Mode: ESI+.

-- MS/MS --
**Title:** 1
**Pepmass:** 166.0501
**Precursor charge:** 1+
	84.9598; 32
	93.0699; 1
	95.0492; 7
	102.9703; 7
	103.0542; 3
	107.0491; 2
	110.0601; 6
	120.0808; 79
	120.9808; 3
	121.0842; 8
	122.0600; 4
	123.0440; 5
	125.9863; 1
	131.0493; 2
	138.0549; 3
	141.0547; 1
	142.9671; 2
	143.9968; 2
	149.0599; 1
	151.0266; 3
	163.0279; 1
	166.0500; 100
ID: Ion formula probably C8H8NO3+. A better scan would help confirm this. Some main peaks are unassigned, so the spectrum may be mixed. tR 37 s.

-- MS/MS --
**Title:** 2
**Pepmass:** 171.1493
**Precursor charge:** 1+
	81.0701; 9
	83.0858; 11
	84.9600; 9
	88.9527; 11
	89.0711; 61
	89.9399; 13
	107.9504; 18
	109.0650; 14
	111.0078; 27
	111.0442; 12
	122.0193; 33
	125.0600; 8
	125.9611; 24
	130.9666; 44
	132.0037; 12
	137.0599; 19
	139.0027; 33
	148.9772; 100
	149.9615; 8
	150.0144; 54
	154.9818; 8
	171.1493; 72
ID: Ion formula probably C9H19N2O+. Some main peaks are unassigned, so the spectrum may be mixed. tR 44 s.

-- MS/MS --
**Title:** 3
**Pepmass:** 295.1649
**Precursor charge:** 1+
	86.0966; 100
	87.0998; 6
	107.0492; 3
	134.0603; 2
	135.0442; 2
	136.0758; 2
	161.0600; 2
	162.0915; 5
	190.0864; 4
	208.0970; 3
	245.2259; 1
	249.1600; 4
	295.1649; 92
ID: [M+H]+ of C15H22N2O4; a weak lead is Ile-Tyr, CCC(C)C(N)C(=O)NC(Cc1ccc(O)cc1)C(=O)O or something close to it. Confidence 0.53. tR 45 s.
Chance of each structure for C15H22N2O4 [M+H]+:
- H-Leu-Tyr-OH, CC(C)CC(N)C(=O)NC(Cc1ccc(O)cc1)C(=O)O (15%)
- Ile-Tyr, CCC(C)C(N)C(=O)NC(Cc1ccc(O)cc1)C(=O)O (5%)
- not listed (80%)
Peak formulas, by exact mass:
- 86.0966: C5H12N+
- 162.0915: C10H12NO+
- 190.0864: C11H12NO2+
- 295.1649: C15H23N2O4+ (precursor)

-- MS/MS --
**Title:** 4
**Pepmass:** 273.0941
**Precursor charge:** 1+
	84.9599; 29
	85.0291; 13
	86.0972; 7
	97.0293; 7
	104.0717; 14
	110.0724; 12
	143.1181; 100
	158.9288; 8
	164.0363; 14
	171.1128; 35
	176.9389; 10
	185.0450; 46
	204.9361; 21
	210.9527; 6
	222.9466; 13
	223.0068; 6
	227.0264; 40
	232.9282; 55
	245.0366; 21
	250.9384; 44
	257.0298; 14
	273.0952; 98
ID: Ion formula probably C10H18NaO7+. A better scan would help confirm this. Some main peaks are unassigned, so the spectrum may be mixed. tR 46 s.

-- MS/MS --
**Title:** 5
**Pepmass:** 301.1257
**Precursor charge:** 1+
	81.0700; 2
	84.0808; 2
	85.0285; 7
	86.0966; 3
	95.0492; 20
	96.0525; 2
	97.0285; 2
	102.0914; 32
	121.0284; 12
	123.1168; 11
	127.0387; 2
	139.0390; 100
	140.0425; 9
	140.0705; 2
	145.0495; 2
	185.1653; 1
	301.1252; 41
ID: By mass alone: 123.1168 C9H15+, 85.0285 C4H5O2+. tR 47 s.

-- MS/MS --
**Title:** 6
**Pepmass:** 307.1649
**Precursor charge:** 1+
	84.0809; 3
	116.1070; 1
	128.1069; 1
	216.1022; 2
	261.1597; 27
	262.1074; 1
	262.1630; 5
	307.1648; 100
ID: Ion formula probably C16H23N2O4+. A better scan would help confirm this. Confidence 0.84. tR 48 s.
Peak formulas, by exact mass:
- 84.0809: C5H10N+
- 128.1069: C7H14NO+
- 216.1022: C13H14NO2+
- 261.1597: C15H21N2O2+
- 307.1648: C16H23N2O4+ (precursor)

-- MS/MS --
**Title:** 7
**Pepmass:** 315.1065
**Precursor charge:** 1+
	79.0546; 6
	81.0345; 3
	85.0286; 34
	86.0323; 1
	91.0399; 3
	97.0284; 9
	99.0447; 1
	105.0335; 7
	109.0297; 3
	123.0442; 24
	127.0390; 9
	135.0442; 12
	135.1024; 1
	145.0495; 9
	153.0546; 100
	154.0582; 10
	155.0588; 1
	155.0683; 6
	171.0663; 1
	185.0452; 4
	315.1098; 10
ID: Ion formula probably C14H19O8+. Another ion of the same compound would help confirm this. Confidence 0.72. tR 49 s.
Peak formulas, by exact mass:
- 79.0546: C6H7+
- 85.0286: C4H5O2+
- 97.0284: C5H5O2+
- 105.0335: C7H5O+
- 123.0442: C7H7O2+
- 127.0390: C6H7O3+
- 135.0442: C8H7O2+
- 145.0495: C6H9O4+
- 153.0546: C8H9O3+
- 185.0452: C8H9O5+
- 315.1098: C14H19O8+ (precursor)

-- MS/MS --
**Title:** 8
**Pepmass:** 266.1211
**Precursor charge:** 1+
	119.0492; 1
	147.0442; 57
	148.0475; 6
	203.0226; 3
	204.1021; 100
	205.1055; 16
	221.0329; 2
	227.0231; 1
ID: Ion C14H20NO2S+, likely [M]+ of C14H20NO2S; structure open. Confidence 0.87. tR 49 s.
Chance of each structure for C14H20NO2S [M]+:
- C[S+](C)CCCNC(=O)C=Cc1ccc(O)cc1 (in silico) (24%)
- not listed (76%)
Peak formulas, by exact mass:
- 147.0442: C9H7O2+
- 204.1021: C12H14NO2+

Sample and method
Source: Zea mays with Bacillus subtilis
Acquired on: Q-Exactive
Preparation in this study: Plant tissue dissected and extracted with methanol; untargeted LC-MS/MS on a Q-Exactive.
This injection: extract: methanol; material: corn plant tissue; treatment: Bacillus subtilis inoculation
Project: Corn-Bacillus Interaction V
